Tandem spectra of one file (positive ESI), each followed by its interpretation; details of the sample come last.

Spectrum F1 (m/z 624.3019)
Mz 217.1176 Int 100 <C9H17N2O4+>, Mz 120.0808 Int 66 <C8H10N+>, Mz 136.0757 Int 56 <C8H10NO+>, Mz 261.1234 Int 43 <C14H17N2O3+>, Mz 233.1286 Int 41 <C13H17N2O2+>, Mz 624.3022 Int 39 <precursor>
Mz 408.1919 Int 22, Mz 364.1865 Int 14 <C18H26N3O5+>, Mz 245.1288 Int 12 <C14H17N2O2+>, Mz 86.0966 Int 7 <C5H12N+>, Mz 110.0712 Int 7 <C5H8N3+>, Mz 199.1072 Int 5 <C9H15N2O3+>
Mz 98.0600 Int 4 <C5H8NO+>, Mz 126.0551 Int 4, Mz 209.1031 Int 4, Mz 461.2388 Int 4, Mz 390.1818 Int 3, Mz 346.1745 Int 2
Mz 116.0703 Int 2, Mz 210.1060 Int 2
Best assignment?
Best ion formula, uncertain: C27H47KN5O9+. This ion alone may not settle the call.

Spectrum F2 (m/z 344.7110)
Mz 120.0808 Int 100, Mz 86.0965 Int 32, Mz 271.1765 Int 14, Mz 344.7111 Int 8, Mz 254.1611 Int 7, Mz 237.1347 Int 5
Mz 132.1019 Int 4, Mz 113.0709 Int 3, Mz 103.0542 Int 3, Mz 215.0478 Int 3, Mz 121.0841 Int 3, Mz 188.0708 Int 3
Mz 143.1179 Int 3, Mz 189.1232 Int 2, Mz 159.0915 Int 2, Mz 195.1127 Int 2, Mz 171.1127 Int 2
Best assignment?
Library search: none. No confident formula. Small ions: 120.0808 C8H10N+, 86.0965 C5H12N+.

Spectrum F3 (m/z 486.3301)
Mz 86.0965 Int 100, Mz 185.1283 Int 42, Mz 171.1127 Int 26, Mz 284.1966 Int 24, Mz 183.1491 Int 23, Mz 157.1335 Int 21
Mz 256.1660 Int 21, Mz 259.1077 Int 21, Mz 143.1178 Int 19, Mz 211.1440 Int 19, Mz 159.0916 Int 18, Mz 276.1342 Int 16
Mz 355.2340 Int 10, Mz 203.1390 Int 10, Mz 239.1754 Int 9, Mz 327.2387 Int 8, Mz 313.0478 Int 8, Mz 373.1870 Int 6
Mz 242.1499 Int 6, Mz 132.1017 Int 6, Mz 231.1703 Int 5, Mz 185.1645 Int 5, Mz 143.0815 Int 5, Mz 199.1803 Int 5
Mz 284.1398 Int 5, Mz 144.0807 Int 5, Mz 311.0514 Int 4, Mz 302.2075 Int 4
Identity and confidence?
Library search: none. No confident formula. Small ions: 171.1127 C8H15N2O2+, 159.0916 C10H11N2+, 157.1335 C8H17N2O+, 143.1178 C7H15N2O+, 143.0815 C6H11N2O2+, 132.1017 C6H14NO2+, 86.0965 C5H12N+.

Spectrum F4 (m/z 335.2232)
Mz 89.0597 Int 100, Mz 133.0859 Int 65, Mz 177.1121 Int 28, Mz 189.0401 Int 22, Mz 102.0675 Int 18, Mz 80.0546 Int 17
Mz 318.1960 Int 12, Mz 199.1250 Int 11, Mz 155.0990 Int 10, Mz 221.1384 Int 10, Mz 84.0809 Int 9, Mz 124.0806 Int 9
Mz 272.1137 Int 8, Mz 87.0441 Int 6 <C4H7O2+>, Mz 164.1043 Int 6, Mz 146.0936 Int 5, Mz 161.0453 Int 5, Mz 142.0858 Int 4
Mz 219.1161 Int 4, Mz 283.1752 Int 3, Mz 86.0965 Int 3, Mz 317.1532 Int 3, Mz 130.0864 Int 2, Mz 111.0728 Int 2
Mz 107.0702 Int 2, Mz 120.0807 Int 2
Best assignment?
C20H31O4+; most likely C20H30O4 as [M+H]+. No structure assigned.
Ranked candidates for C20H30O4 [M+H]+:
0.27 Prostaglandin J2, CCCCCC(O)C=CC1C(=O)C=CC1CC=CCCCC(=O)O
0.73 something else

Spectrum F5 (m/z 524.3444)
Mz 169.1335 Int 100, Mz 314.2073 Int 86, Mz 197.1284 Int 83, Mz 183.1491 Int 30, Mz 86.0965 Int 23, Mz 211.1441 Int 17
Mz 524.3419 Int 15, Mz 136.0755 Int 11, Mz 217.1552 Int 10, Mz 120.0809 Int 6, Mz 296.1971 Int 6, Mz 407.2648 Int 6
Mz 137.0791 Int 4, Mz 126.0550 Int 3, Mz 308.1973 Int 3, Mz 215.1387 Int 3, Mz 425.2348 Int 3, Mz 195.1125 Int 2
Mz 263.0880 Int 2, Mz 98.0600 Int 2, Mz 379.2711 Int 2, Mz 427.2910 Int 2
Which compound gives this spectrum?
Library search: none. Formula candidates: C26H46N5O6+ (96% of fragment height). Small ions: 169.1335 C9H17N2O+, 136.0755 C8H10NO+, 120.0809 C8H10N+, 86.0965 C5H12N+.

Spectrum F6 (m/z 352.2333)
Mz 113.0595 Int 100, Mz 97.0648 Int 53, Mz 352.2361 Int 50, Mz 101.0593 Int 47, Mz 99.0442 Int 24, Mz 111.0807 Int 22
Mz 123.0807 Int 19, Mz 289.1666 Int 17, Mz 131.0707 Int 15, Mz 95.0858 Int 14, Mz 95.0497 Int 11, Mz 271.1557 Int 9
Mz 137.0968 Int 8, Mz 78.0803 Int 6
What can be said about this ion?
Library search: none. Formula candidates: C16H34NO7+ (80% of fragment height). Under C16H34NO7+: peaks explained: 137.0968 C9H13O+, 131.0707 C6H11O3+, 123.0807 C8H11O+, 113.0595 C6H9O2+, 111.0807 C7H11O+, 101.0593 C5H9O2+, 99.0442 C5H7O2+, 97.0648 C6H9O+, 95.0858 C7H11+, 95.0497 C6H7O+.

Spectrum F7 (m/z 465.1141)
Mz 224.0552 Int 100 <C10H10NO5+>, Mz 137.0232 Int 23 <C7H5O3+>, Mz 196.0602 Int 17 <C9H10NO4+>, Mz 178.0497 Int 14 <C9H8NO3+>, Mz 150.0548 Int 6 <C8H8NO2+>, Mz 157.0607 Int 3
What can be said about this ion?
Tentatively 2,3-dihydroxy-N-benzoylserine dimer, O=C(NC(COC(=O)C(CO)NC(=O)c1cccc(O)c1O)C(=O)O)c1cccc(O)c1O (C20H20N2O11, [M+H]+).
Ranked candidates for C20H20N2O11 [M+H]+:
0.58 2,3-dihydroxy-N-benzoylserine dimer, O=C(NC(COC(=O)C(CO)NC(=O)c1cccc(O)c1O)C(=O)O)c1cccc(O)c1O
0.42 something else

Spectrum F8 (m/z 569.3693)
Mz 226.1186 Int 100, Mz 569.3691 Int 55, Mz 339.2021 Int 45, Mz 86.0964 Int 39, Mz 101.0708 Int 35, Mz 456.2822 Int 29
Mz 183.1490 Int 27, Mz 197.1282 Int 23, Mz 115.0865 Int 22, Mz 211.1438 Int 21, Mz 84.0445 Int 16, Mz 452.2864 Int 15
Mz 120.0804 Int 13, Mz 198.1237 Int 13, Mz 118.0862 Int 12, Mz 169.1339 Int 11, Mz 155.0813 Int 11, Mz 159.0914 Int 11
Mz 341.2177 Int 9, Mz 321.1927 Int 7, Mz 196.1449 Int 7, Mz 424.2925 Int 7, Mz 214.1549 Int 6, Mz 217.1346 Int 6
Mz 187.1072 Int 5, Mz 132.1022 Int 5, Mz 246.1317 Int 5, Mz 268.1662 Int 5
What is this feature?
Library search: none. No confident formula. Small ions: 169.1339 C9H17N2O+, 159.0914 C10H11N2+, 155.0813 C7H11N2O2+, 120.0804 C8H10N+, 118.0862 C5H12NO2+, 115.0865 C5H11N2O+, 101.0708 C4H9N2O+, 86.0964 C5H12N+, 84.0445 C4H6NO+.

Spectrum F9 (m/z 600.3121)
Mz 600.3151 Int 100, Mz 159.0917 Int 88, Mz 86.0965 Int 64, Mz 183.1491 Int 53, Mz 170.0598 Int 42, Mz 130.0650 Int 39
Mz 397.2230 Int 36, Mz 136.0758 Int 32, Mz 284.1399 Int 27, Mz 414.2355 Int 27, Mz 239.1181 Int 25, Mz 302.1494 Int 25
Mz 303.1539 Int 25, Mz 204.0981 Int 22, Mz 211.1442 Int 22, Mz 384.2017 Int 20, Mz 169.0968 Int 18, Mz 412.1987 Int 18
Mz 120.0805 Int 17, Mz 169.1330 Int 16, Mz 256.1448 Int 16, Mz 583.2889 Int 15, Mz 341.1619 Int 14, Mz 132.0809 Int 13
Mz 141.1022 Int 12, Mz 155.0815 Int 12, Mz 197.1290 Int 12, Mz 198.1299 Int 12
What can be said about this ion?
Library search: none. Formula candidates: C28H46N3O11+ (96% of fragment height). Small ions: 159.0917 C10H11N2+, 155.0815 C7H11N2O2+, 141.1022 C7H13N2O+, 136.0758 C8H10NO+, 132.0809 C9H10N+, 130.0650 C9H8N+, 120.0805 C8H10N+, 86.0965 C5H12N+.

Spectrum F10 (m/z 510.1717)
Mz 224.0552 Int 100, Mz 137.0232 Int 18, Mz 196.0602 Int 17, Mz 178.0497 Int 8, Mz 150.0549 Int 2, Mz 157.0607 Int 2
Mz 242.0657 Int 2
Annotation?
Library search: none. Formula candidates: C22H28N3O11+ (100% of fragment height). If right, neutral C22H27N3O11, [M+H]+. Under C22H28N3O11+: assigned ions: 224.0552 C10H10NO5+, 196.0602 C9H10NO4+, 178.0497 C9H8NO3+, 137.0232 C7H5O3+.

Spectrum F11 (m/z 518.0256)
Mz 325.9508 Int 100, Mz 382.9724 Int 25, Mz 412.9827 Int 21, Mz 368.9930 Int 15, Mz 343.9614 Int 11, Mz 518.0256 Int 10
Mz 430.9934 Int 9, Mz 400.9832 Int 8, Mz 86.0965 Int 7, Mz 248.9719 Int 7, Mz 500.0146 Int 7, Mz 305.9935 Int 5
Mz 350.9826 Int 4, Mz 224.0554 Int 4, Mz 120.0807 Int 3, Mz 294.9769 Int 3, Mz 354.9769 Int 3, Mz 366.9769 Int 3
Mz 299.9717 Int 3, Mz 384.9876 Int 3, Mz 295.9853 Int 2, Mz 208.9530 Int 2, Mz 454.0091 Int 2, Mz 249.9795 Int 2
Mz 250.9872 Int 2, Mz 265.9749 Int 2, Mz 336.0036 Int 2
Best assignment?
Reads as inorganic or metal-containing ion.

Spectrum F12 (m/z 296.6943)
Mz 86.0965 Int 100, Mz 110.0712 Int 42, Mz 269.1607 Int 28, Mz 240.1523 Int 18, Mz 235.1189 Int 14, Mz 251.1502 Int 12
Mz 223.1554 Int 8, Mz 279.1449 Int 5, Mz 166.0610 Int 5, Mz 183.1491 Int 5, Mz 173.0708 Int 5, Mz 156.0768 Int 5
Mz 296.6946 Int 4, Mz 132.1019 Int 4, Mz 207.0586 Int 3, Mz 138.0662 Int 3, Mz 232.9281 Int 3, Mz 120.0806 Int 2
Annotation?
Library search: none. No confident formula. Small ions: 86.0965 C5H12N+.

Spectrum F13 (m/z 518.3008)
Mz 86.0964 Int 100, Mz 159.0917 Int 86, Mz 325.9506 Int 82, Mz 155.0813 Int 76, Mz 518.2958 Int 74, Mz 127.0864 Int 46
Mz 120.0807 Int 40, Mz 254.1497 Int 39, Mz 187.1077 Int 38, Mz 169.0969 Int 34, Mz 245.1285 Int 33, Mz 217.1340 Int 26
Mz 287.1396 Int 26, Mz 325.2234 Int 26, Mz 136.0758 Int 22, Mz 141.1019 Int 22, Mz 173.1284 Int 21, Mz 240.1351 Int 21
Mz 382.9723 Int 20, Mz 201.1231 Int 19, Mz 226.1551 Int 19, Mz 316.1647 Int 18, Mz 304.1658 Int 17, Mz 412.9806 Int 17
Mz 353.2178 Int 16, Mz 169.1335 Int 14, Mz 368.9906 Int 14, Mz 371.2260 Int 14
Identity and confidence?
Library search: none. No confident formula. Small ions: 173.1284 C8H17N2O2+, 169.1335 C9H17N2O+, 169.0969 C8H13N2O2+, 159.0917 C10H11N2+, 155.0813 C7H11N2O2+, 141.1019 C7H13N2O+, 136.0758 C8H10NO+, 127.0864 C6H11N2O+, 120.0807 C8H10N+, 86.0964 C5H12N+.

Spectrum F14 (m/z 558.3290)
Mz 197.1283 Int 100 <C10H17N2O2+>, Mz 169.1334 Int 92 <C9H17N2O+>, Mz 211.1440 Int 92 <C11H19N2O2+>, Mz 86.0965 Int 58 <C5H12N+>, Mz 558.3325 Int 54 <precursor>, Mz 310.2124 Int 50 <C16H28N3O3+>
Mz 183.1491 Int 46 <C10H19N2O+>, Mz 296.1967 Int 46 <C15H26N3O3+>, Mz 445.2478 Int 30 <C20H37N4O5S+ (C6H11NO lost)>, Mz 249.1266 Int 28, Mz 409.2808 Int 27 <C21H37N4O4+ (C5H11NO2S lost)>, Mz 171.1491 Int 18 <C9H19N2O+>
Mz 381.2860 Int 17 <C20H37N4O3+ (C6H11NO3S lost)>, Mz 199.1439 Int 15 <C10H19N2O2+>, Mz 150.0583 Int 14 <C5H12NO2S+>, Mz 185.1283 Int 14 <C9H17N2O2+>, Mz 157.1335 Int 11 <C8H17N2O+>, Mz 243.1338 Int 10 <C11H19N2O4+>
Mz 256.1655 Int 9 <C12H22N3O3+>, Mz 98.0600 Int 8 <C5H8NO+>, Mz 136.0756 Int 8 <C8H10NO+>, Mz 257.1690 Int 8 <C13H25N2OS+>, Mz 126.0549 Int 7 <C6H8NO2+>, Mz 186.1320 Int 7
Mz 199.1803 Int 7 <C11H23N2O+>, Mz 215.1390 Int 6 <C10H19N2O3+>, Mz 227.1756 Int 6 <C12H23N2O2+>, Mz 292.2020 Int 5 <C16H26N3O2+>
Annotation?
C26H48N5O6S+; most likely C26H47N5O6S as [M+H]+. No structure assigned.

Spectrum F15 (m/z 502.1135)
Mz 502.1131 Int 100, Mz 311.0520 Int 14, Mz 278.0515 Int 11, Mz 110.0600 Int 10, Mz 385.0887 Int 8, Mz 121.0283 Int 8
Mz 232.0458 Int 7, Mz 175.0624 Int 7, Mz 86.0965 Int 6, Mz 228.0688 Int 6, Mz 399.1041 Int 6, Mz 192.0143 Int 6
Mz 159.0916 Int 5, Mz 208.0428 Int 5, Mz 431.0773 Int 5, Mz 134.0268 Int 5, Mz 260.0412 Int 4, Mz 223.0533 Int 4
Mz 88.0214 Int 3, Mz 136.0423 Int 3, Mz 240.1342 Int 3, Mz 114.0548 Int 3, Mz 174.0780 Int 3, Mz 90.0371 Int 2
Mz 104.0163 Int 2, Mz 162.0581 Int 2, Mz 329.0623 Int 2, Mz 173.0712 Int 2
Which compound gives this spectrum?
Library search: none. No confident formula. Small ions: 159.0916 C10H11N2+, 114.0548 C5H8NO2+, 110.0600 C6H8NO+, 86.0965 C5H12N+.
